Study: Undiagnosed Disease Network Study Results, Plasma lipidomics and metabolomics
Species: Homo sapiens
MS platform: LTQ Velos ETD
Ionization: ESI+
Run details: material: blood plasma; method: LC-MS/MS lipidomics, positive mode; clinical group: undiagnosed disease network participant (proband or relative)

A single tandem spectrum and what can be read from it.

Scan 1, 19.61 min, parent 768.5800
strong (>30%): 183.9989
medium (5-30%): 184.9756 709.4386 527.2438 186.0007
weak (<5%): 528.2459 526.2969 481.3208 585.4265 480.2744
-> Best ion formula, uncertain: C44H81NO7P+. The selected precursor is its M+2 isotope peak.
